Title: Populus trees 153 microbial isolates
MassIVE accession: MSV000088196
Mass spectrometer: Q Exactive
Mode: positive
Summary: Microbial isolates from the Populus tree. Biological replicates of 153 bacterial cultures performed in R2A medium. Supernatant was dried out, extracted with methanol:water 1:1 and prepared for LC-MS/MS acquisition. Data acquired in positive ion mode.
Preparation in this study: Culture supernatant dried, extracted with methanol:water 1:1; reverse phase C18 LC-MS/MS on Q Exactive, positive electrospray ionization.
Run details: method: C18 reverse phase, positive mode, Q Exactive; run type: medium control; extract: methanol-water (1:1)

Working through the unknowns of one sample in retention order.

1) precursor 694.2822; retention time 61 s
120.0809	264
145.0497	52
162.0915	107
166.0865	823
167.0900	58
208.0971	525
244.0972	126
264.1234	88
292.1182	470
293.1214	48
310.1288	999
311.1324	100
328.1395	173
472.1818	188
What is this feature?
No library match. Candidate ion formulas, none certain: C32H44N3O14+ (score 0.23, explains 100%). By mass alone: 145.0497 C6H9O4+, 120.0809 C8H10N+.

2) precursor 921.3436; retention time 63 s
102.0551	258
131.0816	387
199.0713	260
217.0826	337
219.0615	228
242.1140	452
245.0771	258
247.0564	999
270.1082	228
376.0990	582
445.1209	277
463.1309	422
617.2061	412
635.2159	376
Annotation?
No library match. No confident formula. By mass alone: 131.0816 C5H11N2O2+, 102.0551 C4H8NO2+.

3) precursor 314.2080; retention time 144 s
116.0706	37	C5H10NO2+ loss of C10H18N2O2
129.1022	38	C6H13N2O+ loss of C9H15NO3
130.0864	76	C6H12NO2+ loss of C9H16N2O2
144.1022	36	C7H14NO2+ loss of C8H14N2O2
155.1181	36	C8H15N2O+ loss of C7H13NO3
158.1178	116	C8H16NO2+ loss of C7H12N2O2
171.1129	58	C8H15N2O2+ loss of C7H13NO2
185.1286	532	C9H17N2O2+ loss of C6H11NO2
197.0922	102	C9H13N2O3+ loss of C6H15NO
197.1286	35	C10H17N2O2+ loss of C5H11NO2
201.1236	67	C9H17N2O3+ loss of C6H11NO
215.1393	52	C10H19N2O3+ loss of C5H9NO
286.2128	135	C14H28N3O3+ loss of CO
314.2077	999	C15H28N3O4+ precursor
Best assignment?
Best ion formula, uncertain: C15H28N3O4+. A better scan would help confirm this.
Ranked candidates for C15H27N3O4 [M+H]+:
0.07 Pro-Val-Val, CC(C)C(NC(=O)C(NC(=O)C1CCCN1)C(C)C)C(=O)O
0.07 Val-Pro-Val, CC(C)C(N)C(=O)N1CCCC1C(=O)NC(C(=O)O)C(C)C
0.03 CC(C)CC1NC(=O)C(C(C)C)NC(=O)C(C(C)O)NC1=O (in silico)
0.83 not listed

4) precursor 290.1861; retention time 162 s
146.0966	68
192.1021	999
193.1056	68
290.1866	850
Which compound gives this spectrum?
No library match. Candidate ion formulas, none certain: C16H24N3O2+ (score 0.68, explains 79%). Top candidate: [M+H]+ of C16H23N3O2. If C16H24N3O2+: main product ions: 192.1021 C11H14NO2+, 146.0966 C10H12N+.

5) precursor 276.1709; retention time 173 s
120.0809	11
132.0809	153	C9H10N+ loss of C6H12N2O2
178.0864	337	C10H12NO2+ loss of C5H10N2
179.0898	20
193.9302	20
211.9408	11
248.1760	58	C14H22N3O+ loss of CO
276.1710	999	C15H22N3O2+ precursor
Best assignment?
Best ion formula, uncertain: C15H22N3O2+. Another ion of the same compound would help confirm this.

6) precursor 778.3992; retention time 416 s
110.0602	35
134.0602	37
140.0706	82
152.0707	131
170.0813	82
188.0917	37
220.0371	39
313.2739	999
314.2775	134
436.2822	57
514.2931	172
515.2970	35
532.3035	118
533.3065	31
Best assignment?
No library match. No confident formula. By mass alone: 170.0813 C8H12NO3+, 152.0707 C8H10NO2+, 140.0706 C7H10NO2+.

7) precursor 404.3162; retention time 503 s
120.0808	861	C8H10N+
121.0841	54
166.0864	999	C9H12NO2+
167.0897	53
What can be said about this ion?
Likely Phe-C16:0, CCCCCCCCCCCCCCCC(=O)NC(Cc1ccccc1)C(=O)O or a close isomer (C25H41NO3, [M+H]+).
Ranked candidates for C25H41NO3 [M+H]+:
0.89 Phe-C16:0, CCCCCCCCCCCCCCCC(=O)NC(Cc1ccccc1)C(=O)O
0.11 not listed
